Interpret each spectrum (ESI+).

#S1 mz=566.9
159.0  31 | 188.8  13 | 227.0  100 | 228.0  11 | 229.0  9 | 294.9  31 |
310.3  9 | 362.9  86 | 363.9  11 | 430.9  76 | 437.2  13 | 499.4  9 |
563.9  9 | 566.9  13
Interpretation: Reads as inorganic or metal-containing ion. This scan alone may not settle the call. (p = 0.61). Observed at 19.8 min.

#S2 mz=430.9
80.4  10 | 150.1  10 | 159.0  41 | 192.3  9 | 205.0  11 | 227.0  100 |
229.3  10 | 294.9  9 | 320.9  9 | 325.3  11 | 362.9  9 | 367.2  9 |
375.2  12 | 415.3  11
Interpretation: Reads as inorganic or metal-containing ion. This scan alone may not settle the call. (p = 0.59). Observed at 19.4 min.

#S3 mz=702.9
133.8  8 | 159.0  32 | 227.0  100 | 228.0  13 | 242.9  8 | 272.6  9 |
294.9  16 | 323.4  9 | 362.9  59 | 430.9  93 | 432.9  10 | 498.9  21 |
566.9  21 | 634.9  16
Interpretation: Likely salt cluster ion: C10H6O16F6Na9+. This scan alone may not settle the call. (p = 0.89). Observed at 19.9 min.

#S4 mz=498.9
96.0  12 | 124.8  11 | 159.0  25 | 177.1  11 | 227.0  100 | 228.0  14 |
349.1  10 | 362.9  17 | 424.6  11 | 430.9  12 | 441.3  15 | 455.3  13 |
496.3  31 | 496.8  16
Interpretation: Reads as inorganic or metal-containing ion. This scan alone may not settle the call. (p = 0.67). Observed at 19.8 min.

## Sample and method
Acquired on: maXis
Run type: blank
Project: Lichen isolates
